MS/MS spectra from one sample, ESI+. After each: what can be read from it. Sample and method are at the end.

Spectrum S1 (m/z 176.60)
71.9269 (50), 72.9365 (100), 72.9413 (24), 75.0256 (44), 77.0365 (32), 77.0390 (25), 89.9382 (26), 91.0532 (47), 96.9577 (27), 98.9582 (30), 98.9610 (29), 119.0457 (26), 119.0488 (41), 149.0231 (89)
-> Not annotated. It comes off at 500 s.

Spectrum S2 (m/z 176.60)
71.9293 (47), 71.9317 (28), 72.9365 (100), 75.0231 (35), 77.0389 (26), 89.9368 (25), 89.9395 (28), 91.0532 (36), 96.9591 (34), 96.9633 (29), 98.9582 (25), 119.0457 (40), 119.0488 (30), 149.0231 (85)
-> Unassigned. It comes off at 500 s.

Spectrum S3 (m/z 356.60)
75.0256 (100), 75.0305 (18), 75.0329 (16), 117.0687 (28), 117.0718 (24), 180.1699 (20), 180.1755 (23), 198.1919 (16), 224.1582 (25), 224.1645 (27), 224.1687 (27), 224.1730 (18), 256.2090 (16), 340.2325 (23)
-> No annotation. It comes off at 501 s.

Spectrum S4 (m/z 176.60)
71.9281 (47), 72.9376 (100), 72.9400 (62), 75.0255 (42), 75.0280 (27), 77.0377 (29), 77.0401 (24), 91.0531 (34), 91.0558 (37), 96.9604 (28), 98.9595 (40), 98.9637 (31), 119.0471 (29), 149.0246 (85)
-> No annotation. It comes off at 502 s.

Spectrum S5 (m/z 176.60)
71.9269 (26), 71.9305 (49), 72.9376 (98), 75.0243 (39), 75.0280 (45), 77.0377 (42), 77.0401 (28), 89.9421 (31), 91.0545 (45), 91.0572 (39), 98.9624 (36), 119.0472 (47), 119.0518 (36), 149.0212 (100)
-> No annotation. It comes off at 503 s.

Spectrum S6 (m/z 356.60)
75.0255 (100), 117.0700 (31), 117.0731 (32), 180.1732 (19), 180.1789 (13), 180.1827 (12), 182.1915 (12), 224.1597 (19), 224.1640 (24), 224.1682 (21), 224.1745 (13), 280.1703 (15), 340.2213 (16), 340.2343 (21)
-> Fragments with one fitting formula: 117.0700 C9H9+. It comes off at 504 s.

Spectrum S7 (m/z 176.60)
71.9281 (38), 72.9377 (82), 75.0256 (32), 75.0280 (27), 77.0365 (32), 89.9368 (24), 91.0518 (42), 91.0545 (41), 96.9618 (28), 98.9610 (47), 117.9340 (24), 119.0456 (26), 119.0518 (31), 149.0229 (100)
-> Unknown. It comes off at 505 s.

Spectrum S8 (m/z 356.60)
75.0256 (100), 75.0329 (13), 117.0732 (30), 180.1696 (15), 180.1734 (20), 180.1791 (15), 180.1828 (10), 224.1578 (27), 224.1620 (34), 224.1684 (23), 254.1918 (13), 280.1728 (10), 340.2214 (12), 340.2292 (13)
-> Unknown. It comes off at 506 s.

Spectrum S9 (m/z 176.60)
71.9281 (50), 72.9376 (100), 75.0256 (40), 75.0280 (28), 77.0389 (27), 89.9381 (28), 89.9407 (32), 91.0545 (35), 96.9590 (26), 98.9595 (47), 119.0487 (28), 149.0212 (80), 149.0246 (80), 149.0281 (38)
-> Unknown. It comes off at 507 s.

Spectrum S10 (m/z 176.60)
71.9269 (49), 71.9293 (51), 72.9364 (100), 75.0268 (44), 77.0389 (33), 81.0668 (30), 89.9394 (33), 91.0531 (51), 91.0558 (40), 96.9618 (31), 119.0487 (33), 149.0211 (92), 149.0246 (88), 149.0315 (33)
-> No confident match or formula. It comes off at 508 s.

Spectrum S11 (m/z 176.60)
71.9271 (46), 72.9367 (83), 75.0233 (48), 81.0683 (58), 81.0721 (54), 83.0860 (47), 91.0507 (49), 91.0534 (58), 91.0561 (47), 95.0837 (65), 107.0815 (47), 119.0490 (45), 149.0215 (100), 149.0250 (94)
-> Unknown. It comes off at 509 s.

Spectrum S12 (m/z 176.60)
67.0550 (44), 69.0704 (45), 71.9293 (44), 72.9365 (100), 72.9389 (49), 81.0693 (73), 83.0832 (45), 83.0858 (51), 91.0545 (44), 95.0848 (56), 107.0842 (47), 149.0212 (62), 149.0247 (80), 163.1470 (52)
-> No confident match or formula. It comes off at 510 s.

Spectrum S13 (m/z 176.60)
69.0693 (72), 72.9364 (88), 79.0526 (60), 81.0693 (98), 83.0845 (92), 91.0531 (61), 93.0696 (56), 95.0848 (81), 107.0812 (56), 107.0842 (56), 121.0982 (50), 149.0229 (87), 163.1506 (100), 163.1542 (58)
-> Not annotated. It comes off at 511 s.

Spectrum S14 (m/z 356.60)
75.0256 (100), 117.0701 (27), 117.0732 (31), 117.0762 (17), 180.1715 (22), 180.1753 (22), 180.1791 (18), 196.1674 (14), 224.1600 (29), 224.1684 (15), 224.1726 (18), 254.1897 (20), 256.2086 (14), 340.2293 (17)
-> Fragments with one fitting formula: 117.0701 C9H9+. It comes off at 511 s.

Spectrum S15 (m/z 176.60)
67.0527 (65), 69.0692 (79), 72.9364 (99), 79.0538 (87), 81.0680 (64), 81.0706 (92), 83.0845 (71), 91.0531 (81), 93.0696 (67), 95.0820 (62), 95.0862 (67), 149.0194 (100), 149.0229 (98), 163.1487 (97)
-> Not annotated. It comes off at 512 s.

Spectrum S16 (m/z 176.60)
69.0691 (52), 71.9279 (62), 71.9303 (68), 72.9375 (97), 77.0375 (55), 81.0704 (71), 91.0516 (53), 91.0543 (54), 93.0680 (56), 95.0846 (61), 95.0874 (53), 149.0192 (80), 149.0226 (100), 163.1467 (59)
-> Not annotated. It comes off at 513 s.

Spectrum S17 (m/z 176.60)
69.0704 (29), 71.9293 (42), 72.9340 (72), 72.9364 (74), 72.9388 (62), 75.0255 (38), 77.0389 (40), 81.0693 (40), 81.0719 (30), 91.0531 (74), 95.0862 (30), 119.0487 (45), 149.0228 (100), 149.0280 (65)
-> No annotation. It comes off at 513 s.

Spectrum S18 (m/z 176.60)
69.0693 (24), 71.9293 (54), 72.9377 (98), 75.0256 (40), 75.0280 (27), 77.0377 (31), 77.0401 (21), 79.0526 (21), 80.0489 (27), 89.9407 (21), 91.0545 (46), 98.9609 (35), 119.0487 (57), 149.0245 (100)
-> Unassigned. It comes off at 514 s.

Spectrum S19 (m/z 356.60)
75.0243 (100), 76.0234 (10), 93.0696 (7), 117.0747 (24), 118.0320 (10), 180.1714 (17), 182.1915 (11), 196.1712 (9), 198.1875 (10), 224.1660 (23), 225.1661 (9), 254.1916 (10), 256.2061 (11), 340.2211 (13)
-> Fragments with one fitting formula: 93.0696 C7H9+. It comes off at 515 s.

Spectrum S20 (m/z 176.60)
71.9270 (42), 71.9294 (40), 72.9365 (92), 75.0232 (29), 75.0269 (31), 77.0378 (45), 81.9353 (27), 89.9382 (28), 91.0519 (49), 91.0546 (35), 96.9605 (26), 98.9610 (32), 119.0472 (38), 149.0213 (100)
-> Unknown. It comes off at 515 s.

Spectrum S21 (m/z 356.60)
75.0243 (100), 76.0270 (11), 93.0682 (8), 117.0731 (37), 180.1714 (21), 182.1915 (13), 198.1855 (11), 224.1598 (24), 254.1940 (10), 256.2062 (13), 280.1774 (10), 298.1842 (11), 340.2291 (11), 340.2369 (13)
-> Not annotated. It comes off at 516 s.

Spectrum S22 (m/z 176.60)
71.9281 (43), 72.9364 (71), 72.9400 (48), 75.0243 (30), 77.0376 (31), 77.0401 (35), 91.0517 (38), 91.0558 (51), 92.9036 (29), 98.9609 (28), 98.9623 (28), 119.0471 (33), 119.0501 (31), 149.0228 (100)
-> No annotation. It comes off at 517 s.

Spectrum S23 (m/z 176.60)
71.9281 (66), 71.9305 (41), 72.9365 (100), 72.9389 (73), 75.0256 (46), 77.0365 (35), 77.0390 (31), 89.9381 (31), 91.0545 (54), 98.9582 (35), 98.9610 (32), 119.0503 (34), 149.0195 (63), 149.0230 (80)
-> No confident match or formula. It comes off at 519 s.

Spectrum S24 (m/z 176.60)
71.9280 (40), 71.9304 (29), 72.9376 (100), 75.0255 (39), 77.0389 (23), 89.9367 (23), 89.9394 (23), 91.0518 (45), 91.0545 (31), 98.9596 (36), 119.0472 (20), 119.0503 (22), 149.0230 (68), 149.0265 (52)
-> Unknown. It comes off at 521 s.

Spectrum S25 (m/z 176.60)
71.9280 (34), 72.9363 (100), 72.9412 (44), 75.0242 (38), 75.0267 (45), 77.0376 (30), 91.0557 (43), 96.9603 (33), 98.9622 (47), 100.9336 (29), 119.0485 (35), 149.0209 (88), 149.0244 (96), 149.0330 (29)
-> No confident match or formula. It comes off at 523 s.

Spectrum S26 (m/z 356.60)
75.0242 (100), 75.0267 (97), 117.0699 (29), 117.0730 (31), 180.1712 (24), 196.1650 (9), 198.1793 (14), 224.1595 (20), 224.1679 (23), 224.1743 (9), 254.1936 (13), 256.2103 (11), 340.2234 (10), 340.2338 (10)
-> Fragments with one fitting formula: 117.0699 C9H9+. It comes off at 523 s.

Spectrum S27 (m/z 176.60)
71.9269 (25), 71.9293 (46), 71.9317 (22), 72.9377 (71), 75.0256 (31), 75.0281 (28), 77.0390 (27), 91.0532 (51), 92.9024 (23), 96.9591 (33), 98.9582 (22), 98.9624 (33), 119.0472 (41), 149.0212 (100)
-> No confident match or formula. It comes off at 524 s.

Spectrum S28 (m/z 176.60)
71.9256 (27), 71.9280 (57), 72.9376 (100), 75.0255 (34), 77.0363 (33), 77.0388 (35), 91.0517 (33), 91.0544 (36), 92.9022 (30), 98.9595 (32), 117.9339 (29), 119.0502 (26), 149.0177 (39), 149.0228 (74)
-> No confident match or formula. It comes off at 525 s.

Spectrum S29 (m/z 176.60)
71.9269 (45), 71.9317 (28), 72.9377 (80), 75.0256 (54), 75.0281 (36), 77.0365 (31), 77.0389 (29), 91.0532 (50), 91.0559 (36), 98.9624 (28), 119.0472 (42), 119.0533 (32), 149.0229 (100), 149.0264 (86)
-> No annotation. It comes off at 526 s.

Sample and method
Organism listed for the study: Water
Material: drinking water passive sampler extract
Method: in-house method, reversed-phase LC-HRMS
